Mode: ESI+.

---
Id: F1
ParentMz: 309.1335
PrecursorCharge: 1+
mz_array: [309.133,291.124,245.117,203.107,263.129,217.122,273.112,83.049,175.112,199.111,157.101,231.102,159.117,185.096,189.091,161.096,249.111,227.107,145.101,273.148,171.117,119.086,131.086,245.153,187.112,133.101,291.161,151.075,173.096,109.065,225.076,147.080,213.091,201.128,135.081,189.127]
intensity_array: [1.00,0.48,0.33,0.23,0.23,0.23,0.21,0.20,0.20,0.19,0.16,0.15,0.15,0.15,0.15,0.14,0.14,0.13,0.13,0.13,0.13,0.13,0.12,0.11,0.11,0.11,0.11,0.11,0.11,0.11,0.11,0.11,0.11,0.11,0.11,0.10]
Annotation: Likely formula C16H20O6 ([M+H]+, ion C16H21O6+). RT = 293 s.
Peaks:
83.049 C5H7O+
109.065 C7H9O+
119.086 C9H11+
131.086 C10H11+
133.101 C10H13+
135.081 C9H11O+
145.101 C11H13+
147.080 C10H11O+
151.075 C9H11O2+
157.101 C12H13+
159.117 C12H15+
161.096 C11H13O+
171.117 C13H15+
173.096 C12H13O+
175.112 C12H15O+
185.096 C13H13O+
187.112 C13H15O+
189.091 C12H13O2+
189.127 C13H17O+
199.111 C14H15O+
201.128 C14H17O+
203.107 C13H15O2+
213.091 C14H13O2+ (C2H8O4 lost)
217.122 C14H17O2+ (C2H4O4 lost)
225.076 C11H13O5+ (C5H8O lost)
227.107 C15H15O2+ (CH6O4 lost)
231.102 C14H15O3+ (C2H6O3 lost)
245.117 C15H17O3+ (CH2O2 + H2O lost)
273.112 C16H17O4+ (2 H2O lost)
309.133 C16H21O6+ (precursor)

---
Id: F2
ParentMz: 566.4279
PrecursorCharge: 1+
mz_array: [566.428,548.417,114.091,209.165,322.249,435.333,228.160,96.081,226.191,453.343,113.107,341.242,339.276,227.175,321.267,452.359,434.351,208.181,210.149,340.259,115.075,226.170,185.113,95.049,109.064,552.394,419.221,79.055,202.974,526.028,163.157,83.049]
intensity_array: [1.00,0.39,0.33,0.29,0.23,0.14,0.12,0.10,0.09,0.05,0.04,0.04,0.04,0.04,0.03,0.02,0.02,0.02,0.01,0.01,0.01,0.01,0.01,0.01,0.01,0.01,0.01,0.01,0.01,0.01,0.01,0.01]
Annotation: [M+H]+ of C30H55N5O5; best candidate, uncertain: O=C1CCCCCNC(=O)CCCCCNC(=O)CCCCCNC(=O)CCCCCNC(=O)CCCCCN1. RT = 293 s.
Peaks:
96.081 C6H10N+
113.107 C6H13N2+
114.091 C6H12NO+
209.165 C12H21N2O+
226.191 C12H24N3O+
227.175 C12H23N2O2+
228.160 C12H22NO3+
322.249 C18H32N3O2+
339.276 C18H35N4O2+
341.242 C16H31N5O3+•
435.333 C24H43N4O3+
452.359 C24H46N5O3+
453.343 C24H45N4O4+
548.417 C30H54N5O4+ (H2O lost)
566.428 C30H56N5O5+ (precursor)
Candidates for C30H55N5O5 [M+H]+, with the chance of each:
O=C1CCCCCNC(=O)CCCCCNC(=O)CCCCCNC(=O)CCCCCNC(=O)CCCCCN1, p=0.58
not listed, p=0.42

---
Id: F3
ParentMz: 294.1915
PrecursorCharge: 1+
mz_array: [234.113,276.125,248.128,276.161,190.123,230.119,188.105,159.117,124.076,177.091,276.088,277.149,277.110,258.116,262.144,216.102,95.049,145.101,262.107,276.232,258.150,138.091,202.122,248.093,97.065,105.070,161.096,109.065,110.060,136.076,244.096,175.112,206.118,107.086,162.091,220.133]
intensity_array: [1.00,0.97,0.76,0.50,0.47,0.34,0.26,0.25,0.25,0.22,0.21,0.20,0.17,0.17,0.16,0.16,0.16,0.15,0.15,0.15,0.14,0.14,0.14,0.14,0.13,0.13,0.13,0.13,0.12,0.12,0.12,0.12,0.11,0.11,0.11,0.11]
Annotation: Best ion formula, uncertain: C13H28NO6+. The call may need more than this one scan. RT = 290 s

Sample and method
Source given for the study: environmental samples
MS platform: Q Exactive
Sample: setting: dark incubation experiment; material: seawater dissolved organic matter extract; time: initial; extract: PPL solid-phase extraction, methanol eluate
Project: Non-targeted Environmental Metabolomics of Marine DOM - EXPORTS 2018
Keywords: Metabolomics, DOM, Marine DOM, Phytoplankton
